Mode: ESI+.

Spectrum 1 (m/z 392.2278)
strong (>30%): 88.1120 [C5H14N+] 97.0643 [C6H9O+] 99.0434 [C5H7O2+] 149.0230 [C8H5O3+]
medium (5-30%): 81.0699 [C6H9+] 304.9886 306.2583
-> Best ion formula, uncertain: C18H34NO8+. This scan alone may not settle the call. Confidence 0.78. The spectrum may be mixed. Elutes at 4.2 min. Collision energy 30.

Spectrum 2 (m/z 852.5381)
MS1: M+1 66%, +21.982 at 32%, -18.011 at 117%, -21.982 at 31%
strong (>30%): 184.0732 [C5H15NO4P+]
weak (<5%): 104.1067 124.9994 185.0760 669.4664 834.5255 852.5355 [C46H79NO11P+ precursor]
-> Best ion formula, uncertain: C46H79NO11P+. Likely class: Glycerophospholipids. Confidence 0.81. Elutes at 4.2 min. Collision energy 30.

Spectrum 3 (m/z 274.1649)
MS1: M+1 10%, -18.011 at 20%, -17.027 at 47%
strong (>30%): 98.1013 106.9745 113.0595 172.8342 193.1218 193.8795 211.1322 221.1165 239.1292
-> Ion formula C13H24NO5+; adduct and structure open. This scan alone may not settle the call. Elutes at 4.2 min. Collision energy 30.

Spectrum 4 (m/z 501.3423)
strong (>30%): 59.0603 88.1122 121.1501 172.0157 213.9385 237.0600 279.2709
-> Ion formula C27H49O8+; adduct and structure open. This scan alone may not settle the call. The spectrum may be mixed. Elutes at 4.2 min. Collision energy 30.

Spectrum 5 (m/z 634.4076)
strong (>30%): 184.0731 [C5H15NO4P+]
medium (5-30%): 84.0806 [C5H10N+] 102.0911 [C5H12NO+] 123.1165 [C9H15+] 184.1692 [C11H22NO+] 202.1073 [C9H16NO4+] 285.1814 [C12H30O5P+] 325.7214 375.7681 476.3167 634.4152
weak (<5%): 81.0697 86.0966 166.1591 234.1782 284.1858 [C15H26NO4+] 284.6841 334.7292 335.2296 376.2691 385.2692 426.2723 476.8186 485.2869 [C22H46O9P+ loss of C10H15N] 493.3867 567.3609 585.3763 601.0596
-> C32H61NO9P+; most likely C32H60NO9P as [M+H]+. No structure assigned. Likely class: Glycerophospholipids. Confidence 0.72. The spectrum may be mixed. Elutes at 4.2 min. Collision energy 30.

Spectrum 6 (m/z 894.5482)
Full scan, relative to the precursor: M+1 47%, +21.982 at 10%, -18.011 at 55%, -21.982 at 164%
strong (>30%): 184.0732 [C5H15NO4P+]
weak (<5%): 125.0002 146.9820 185.0768 711.4798 749.0721 835.4717 894.5540 [C48H81NO12P+ precursor]
-> Best ion formula, uncertain: C48H81NO12P+. This scan alone may not settle the call. Confidence 0.70. Elutes at 4.2 min. Collision energy 30.

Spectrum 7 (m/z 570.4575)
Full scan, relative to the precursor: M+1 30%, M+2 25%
strong (>30%): 89.0596 [C4H9O2+] 133.0855 [C6H13O3+]
medium (5-30%): 177.1121 [C8H17O4+] 200.7815
-> Best ion formula, uncertain: C29H64NO9+. Confidence 0.71. Elutes at 4.2 min. Collision energy 30.

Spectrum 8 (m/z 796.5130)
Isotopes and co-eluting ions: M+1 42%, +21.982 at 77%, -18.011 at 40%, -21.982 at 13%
strong (>30%): 184.0732 [C5H15NO4P+]
weak (<5%): 86.0964 101.8854 104.1067 125.0000 185.0777 655.4601
-> Tentatively the lipid PS 37:5 (C43H74NO10P, [M+H]+). Confidence 0.65. Elutes at 4.2 min. Collision energy 30.

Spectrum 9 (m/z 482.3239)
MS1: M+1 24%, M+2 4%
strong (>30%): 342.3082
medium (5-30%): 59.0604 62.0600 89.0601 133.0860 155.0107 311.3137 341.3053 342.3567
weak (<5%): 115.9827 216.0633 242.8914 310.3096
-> Ion formula C23H49NO7P+; adduct and structure open. Elutes at 4.2 min. Collision energy 30.

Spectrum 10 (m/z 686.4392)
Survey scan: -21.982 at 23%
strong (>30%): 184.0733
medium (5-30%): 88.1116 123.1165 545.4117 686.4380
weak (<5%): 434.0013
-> Fragments with one fitting formula: 123.1165 C9H15+, 88.1116 C5H14N+. Formula: undetermined. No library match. Elutes at 4.2 min. Collision energy 30.

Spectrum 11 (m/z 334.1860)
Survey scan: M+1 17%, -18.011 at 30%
strong (>30%): 54.9126 62.9826 97.0644 [C6H9O+] 101.0600 [C5H9O2+] 109.0644 [C7H9O+] 109.1007 [C8H13+] 113.0593 [C6H9O2+] 131.0696 [C6H11O3+] 304.9394
medium (5-30%): 169.0849 [C9H13O3+ loss of C6H15NO4]
-> C15H28NO7+; most likely C15H24O7 as [M+NH4]+. No structure assigned. Confidence 0.75. Elutes at 4.2 min. Collision energy 30.

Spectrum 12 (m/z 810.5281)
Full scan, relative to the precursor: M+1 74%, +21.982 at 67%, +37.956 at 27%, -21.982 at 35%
strong (>30%): 184.0731 [C5H15NO4P+]
medium (5-30%): 86.0962 [C5H12N+]
weak (<5%): 109.0656 123.1169 125.0000 185.0764 311.7498 339.2893 627.4648 669.4749 696.4932 810.5225 [C44H77NO10P+ precursor]
-> C44H77NO10P+; most likely C44H76NO10P as [M+H]+. No structure assigned. Likely class: Glycerophospholipids. Confidence 0.89. Elutes at 4.2 min. Collision energy 30.
Possible structures (probability): CCCCCCCCCCCCCCCC(=O)OCC(COP(=O)([O-])OCC[N+](C)(C)C)OC(=O)CCCC=CCC1C=CC(=O)C1=CC1OC1CCCCC as [M+H]+ 4% | CCCCCC=CC=CC(=O)CCCCCCCC(=O)OC(COC(=O)CCCCCCCCc1oc(CCC)c(C)c1C)COP(=O)(O)OCC[N+](C)(C)C as [M+H]+ 3% | CCC=CCC(O)C=CC=CCCCCCCCC(=O)OC(COC(=O)CCCCCCCCc1oc(CCC)c(C)c1C)COP(=O)(O)OCC[N+](C)(C)C as [M+H]+ 3% | CCC=CCC(O)C=CC=CCCCCCCCC(=O)OCC(COP(=O)(O)OCC[N+](C)(C)C)OC(=O)CCCCCCCCc1oc(CCC)c(C)c1C as [M+H]+ 3% | other 87%

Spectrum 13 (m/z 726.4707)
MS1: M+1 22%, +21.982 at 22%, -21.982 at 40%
strong (>30%): 184.0730 [C5H15NO4P+]
medium (5-30%): 184.0524 726.4783
weak (<5%): 232.2317 365.7684 388.7572 475.5688
-> Best ion formula, uncertain: C39H69NO9P+. Confidence 0.57. Elutes at 4.2 min. Collision energy 30.

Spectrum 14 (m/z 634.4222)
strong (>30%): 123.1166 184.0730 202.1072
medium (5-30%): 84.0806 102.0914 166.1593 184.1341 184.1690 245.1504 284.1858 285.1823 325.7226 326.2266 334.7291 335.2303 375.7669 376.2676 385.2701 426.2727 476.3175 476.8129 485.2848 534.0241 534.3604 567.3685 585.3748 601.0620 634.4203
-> Fragments with one fitting formula: 123.1166 C9H15+, 102.0914 C5H12NO+, 84.0806 C5H10N+. Commonly read as 84.0806 (lysine or pipecolate immonium), though other structures fit. Formula: undetermined. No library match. The spectrum may be mixed. Elutes at 4.2 min. Collision energy 30.

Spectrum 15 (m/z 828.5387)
strong (>30%): 184.0732 [C5H15NO4P+]
weak (<5%): 104.1076 125.0002 184.0430 185.0769 339.2901 828.5281 [C44H79NO11P+ precursor]
-> Tentatively CCCCCC=CCC1C(=CC2OC2CCCC(=O)OC(COC(=O)CCCCCCCCCCCCCCC)COP(=O)([O-])OCC[N+](C)(C)C)C(=O)CC1O or a related isomer (C44H78NO11P, [M+H]+). Likely class: Glycerophospholipids. Confidence 0.50. The spectrum may be mixed. Elutes at 4.2 min. Collision energy 30.
Possible structures for C44H78NO11P [M+H]+ (probability): CCCCCC=CCC1C(=CC2OC2CCCC(=O)OC(COC(=O)CCCCCCCCCCCCCCC)COP(=O)([O-])OCC[N+](C)(C)C)C(=O)CC1O 41% | CCCCCCC=CCCCCCCCC(=O)OCC(COP(=O)([O-])OCC[N+](C)(C)C)OC(=O)CCCC=CCC1C(=O)CC(O)C1C=CC(O)CCCCC 3% | other 56%

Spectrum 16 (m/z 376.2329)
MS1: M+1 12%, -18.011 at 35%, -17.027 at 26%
strong (>30%): 88.1121 [C5H14N+] 113.0598 [C6H9O2+] 113.0969 115.0752 [C6H11O2+] 160.1887 167.7941
-> Best ion formula, uncertain: C18H34NO7+. This scan alone may not settle the call. Confidence 0.88. Elutes at 4.2 min. Collision energy 30.

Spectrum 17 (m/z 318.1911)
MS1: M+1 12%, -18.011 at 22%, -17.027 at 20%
strong (>30%): 89.0208 97.0643 [C6H9O+] 99.0438 [C5H7O2+] 101.0591 [C5H9O2+] 113.0598 [C6H9O2+] 115.0760 [C6H11O2+] 157.0859 [C8H13O3+ loss of C7H15NO3]
-> C15H28NO6+; most likely C15H24O6 as [M+NH4]+. No structure assigned. Confidence 0.90. Elutes at 4.2 min. Collision energy 30.

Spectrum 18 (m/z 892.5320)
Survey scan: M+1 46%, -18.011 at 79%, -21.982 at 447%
strong (>30%): 184.0731
medium (5-30%): 709.4761 [C38H71NaO8P+ loss of C8H9NO4] 833.4634
weak (<5%): 125.0004 140.9529 146.9825 185.0773 233.9827 367.3174 623.3890 691.4567 848.9472
-> Best ion formula, uncertain: C46H80NNaO12P+. This ion alone may not settle the call. Confidence 0.79. Elutes at 4.2 min. Collision energy 30.

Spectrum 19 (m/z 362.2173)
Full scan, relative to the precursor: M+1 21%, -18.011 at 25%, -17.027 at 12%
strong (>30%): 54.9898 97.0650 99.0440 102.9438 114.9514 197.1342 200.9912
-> Ion formula C17H32NO7+; adduct and structure open. This scan alone may not settle the call. Elutes at 4.2 min. Collision energy 30.

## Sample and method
Source: Caenorhabditis elegans
Instrument: Thermo Orbitrap ID-X Tribrid
Run details: method: positive mode lipidomics, C18; medium: NGM plates with OP50, 51 mM NaCl; material: whole worms (day 1 adults); time: day 1 adult; genotype: wild type; sample source: C.Elegans tissue
Dataset: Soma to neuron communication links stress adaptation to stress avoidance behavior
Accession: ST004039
